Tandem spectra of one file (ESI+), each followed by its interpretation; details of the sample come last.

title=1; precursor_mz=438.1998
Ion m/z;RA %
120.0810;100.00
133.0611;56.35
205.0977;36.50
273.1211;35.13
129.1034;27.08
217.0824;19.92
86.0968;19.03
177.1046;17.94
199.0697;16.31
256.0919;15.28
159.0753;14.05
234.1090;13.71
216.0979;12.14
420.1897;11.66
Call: Tentative composition C19H28N5O7+. Likely class: Polypeptides. Observed at 1.8 min.
Candidates for C19H27N5O7 [M+H]+, with the chance of each: 0.10 CC(O)C(NC(=O)C(N)Cc1ccccc1)C(=O)NCC(=O)NC(CC(N)=O)C(=O)O | 0.04 CC(O)C(NC(=O)CNC(=O)C(N)Cc1ccccc1)C(=O)NC(CC(N)=O)C(=O)O (in silico) | 0.86 none of these
Annotated peaks: 86.0968: C5H12N+ | 133.0611: C4H9N2O3+ | 205.0977: C11H13N2O2+ | 216.0979: C8H14N3O4+ | 217.0824: C8H13N2O5+ | 234.1090: C8H16N3O5+ | 256.0919: C10H14N3O5+ (C9H14N2O2 lost) | 420.1897: C19H26N5O6+ (H2O lost)

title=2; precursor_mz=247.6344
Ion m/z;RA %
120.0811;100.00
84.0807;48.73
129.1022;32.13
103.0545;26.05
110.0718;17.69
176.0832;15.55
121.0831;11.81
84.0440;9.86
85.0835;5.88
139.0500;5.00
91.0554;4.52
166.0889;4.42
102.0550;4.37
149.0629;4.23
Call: No formula scored well. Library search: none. Observed at 2.4 min.

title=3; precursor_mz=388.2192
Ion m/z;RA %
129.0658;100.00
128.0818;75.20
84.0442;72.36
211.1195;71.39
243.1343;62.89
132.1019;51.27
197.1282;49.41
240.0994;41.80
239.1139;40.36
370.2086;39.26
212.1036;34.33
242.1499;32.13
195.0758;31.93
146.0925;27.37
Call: [M+H]+ of C16H29N5O6; a weak lead is Gln-Gln-Ile, CCC(C)C(NC(=O)C(CCC(N)=O)NC(=O)C(N)CCC(N)=O)C(=O)O or something close to it. Observed at 2.0 min.
Candidates for C16H29N5O6 [M+H]+, with the chance of each: 0.28 Gln-Gln-Leu, CC(C)CC(NC(=O)C(CCC(N)=O)NC(=O)C(N)CCC(N)=O)C(=O)O | 0.15 Gln-Gln-Ile, CCC(C)C(NC(=O)C(CCC(N)=O)NC(=O)C(N)CCC(N)=O)C(=O)O | 0.57 none of these
Annotated peaks: 84.0442: C4H6NO+ | 128.0818: C5H10N3O+ | 129.0658: C5H9N2O2+ | 132.1019: C6H14NO2+ | 146.0925: C5H12N3O2+ | 195.0758: C9H11N2O3+ (C7H19N3O3 lost) | 197.1282: C10H17N2O2+ (C6H13N3O4 lost) | 211.1195: C9H15N4O2+ (C7H15NO4 lost) | 212.1036: C9H14N3O3+ (C7H16N2O3 lost) | 239.1139: C10H15N4O3+ (C6H15NO3 lost) | 242.1499: C11H20N3O3+ (C5H10N2O3 lost) | 243.1343: C11H19N2O4+ (C5H11N3O2 lost) | 370.2086: C16H28N5O5+ (H2O lost)

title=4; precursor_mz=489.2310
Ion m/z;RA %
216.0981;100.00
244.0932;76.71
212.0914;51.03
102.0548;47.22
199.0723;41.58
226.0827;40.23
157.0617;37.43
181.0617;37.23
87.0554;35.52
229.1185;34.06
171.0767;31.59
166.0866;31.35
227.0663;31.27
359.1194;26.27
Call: [M+H]+ of C19H32N6O9; a weak lead is CCC(C)C(NC(=O)C(CC(N)=O)NC(=O)C(CCC(=O)O)NC(=O)C(N)CC(N)=O)C(=O)O or something close to it. Observed at 2.5 min.
Candidates for C19H32N6O9 [M+H]+, with the chance of each: 0.25 CCC(C)C(NC(=O)C(CC(N)=O)NC(=O)C(CCC(=O)O)NC(=O)C(N)CC(N)=O)C(=O)O | 0.08 CC(C)CC(NC(=O)C(CC(N)=O)NC(=O)C(CCC(=O)O)NC(=O)C(N)CC(N)=O)C(=O)O (in silico) | 0.67 none of these
Annotated peaks: 87.0554: C3H7N2O+ | 102.0548: C4H8NO2+ | 157.0617: C6H9N2O3+ | 166.0866: C9H12NO2+ | 171.0767: C7H11N2O3+ | 181.0617: C8H9N2O3+ | 212.0914: C10H14NO4+ | 216.0981: C8H14N3O4+ | 226.0827: C9H12N3O4+ | 227.0663: C9H11N2O5+ | 229.1185: C10H17N2O4+ | 244.0932: C9H14N3O5+ | 359.1194: C13H19N4O8+ (C6H14N2O lost)

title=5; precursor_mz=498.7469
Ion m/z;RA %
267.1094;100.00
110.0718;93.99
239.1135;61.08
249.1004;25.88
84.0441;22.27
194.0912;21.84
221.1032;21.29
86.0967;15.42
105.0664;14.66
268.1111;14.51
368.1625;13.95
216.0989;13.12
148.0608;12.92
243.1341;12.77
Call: Low-mass fragments fit 86.0967 C5H12N+, 84.0441 C4H6NO+. No formula scored well. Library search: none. Observed at 1.7 min.

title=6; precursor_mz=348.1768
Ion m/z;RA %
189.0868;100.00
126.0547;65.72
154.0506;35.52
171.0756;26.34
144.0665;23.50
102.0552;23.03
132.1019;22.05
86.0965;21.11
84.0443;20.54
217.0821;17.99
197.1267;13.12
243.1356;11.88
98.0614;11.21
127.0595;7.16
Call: [M+H]+ of C14H25N3O7; a weak lead is Ser-Glu-Ile, CCC(C)C(NC(=O)C(CCC(=O)O)NC(=O)C(N)CO)C(=O)O or something close to it. Observed at 2.3 min.
Candidates for C14H25N3O7 [M+H]+, with the chance of each: 0.24 Ser-Glu-Leu, CC(C)CC(NC(=O)C(CCC(=O)O)NC(=O)C(N)CO)C(=O)O | 0.07 Ser-Glu-Ile, CCC(C)C(NC(=O)C(CCC(=O)O)NC(=O)C(N)CO)C(=O)O | 0.69 none of these
Annotated peaks: 84.0443: C4H6NO+ | 86.0965: C5H12N+ | 102.0552: C4H8NO2+ | 126.0547: C6H8NO2+ | 132.1019: C6H14NO2+ | 144.0665: C6H10NO3+ | 154.0506: C7H8NO3+ (C7H18N2O4 lost) | 189.0868: C7H13N2O4+ (C7H13NO3 lost) | 217.0821: C8H13N2O5+ (C6H13NO2 lost) | 243.1356: C11H19N2O4+ (C3H7NO3 lost)

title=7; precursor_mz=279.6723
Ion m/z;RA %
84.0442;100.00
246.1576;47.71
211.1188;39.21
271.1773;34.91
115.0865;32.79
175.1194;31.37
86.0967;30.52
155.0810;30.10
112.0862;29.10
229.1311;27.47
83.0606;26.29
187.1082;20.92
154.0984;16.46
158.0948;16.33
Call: No formula scored well. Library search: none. Observed at 2.0 min.

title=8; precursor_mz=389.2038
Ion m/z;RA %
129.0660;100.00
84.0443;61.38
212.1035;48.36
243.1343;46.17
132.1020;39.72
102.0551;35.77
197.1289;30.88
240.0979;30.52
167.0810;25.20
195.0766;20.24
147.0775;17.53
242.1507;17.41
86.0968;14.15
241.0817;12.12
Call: [M+H]+ of C16H28N4O7; a weak lead is Glu-Gln-Leu, CC(C)CC(NC(=O)C(CCC(N)=O)NC(=O)C(N)CCC(=O)O)C(=O)O or something close to it. Observed at 2.5 min.
Candidates for C16H28N4O7 [M+H]+, with the chance of each: 0.24 Glu-Gln-Leu, CC(C)CC(NC(=O)C(CCC(N)=O)NC(=O)C(N)CCC(=O)O)C(=O)O | 0.06 Glu-Gln-Ile, CCC(C)C(NC(=O)C(CCC(N)=O)NC(=O)C(N)CCC(=O)O)C(=O)O | 0.03 Gln-Glu-Leu, CC(C)CC(NC(=O)C(CCC(=O)O)NC(=O)C(N)CCC(N)=O)C(=O)O | 0.67 none of these
Annotated peaks: 84.0443: C4H6NO+ | 86.0968: C5H12N+ | 102.0551: C4H8NO2+ | 129.0660: C5H9N2O2+ | 132.1020: C6H14NO2+ | 147.0775: C5H11N2O3+ | 167.0810: C8H11N2O2+ | 195.0766: C9H11N2O3+ (C7H18N2O4 lost) | 197.1289: C10H17N2O2+ (C6H12N2O5 lost) | 212.1035: C9H14N3O3+ (C7H15NO4 lost) | 240.0979: C10H14N3O4+ (C6H15NO3 lost) | 241.0817: C10H13N2O5+ (C6H16N2O2 lost) | 242.1507: C11H20N3O3+ (C5H9NO4 lost) | 243.1343: C11H19N2O4+ (C5H10N2O3 lost)

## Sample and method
Species: Kyphosus
Mass spectrometer: maXis
Sample: gut section: stomach; extract: 50% MeOH/H2O; material: gut digesta; method: polar C18, ESI positive, DDA, maXis HD
Study: Fishgut Samples from Kona June 2019
Tags: fish, gut, GI tract, pyloric caecum, stomach
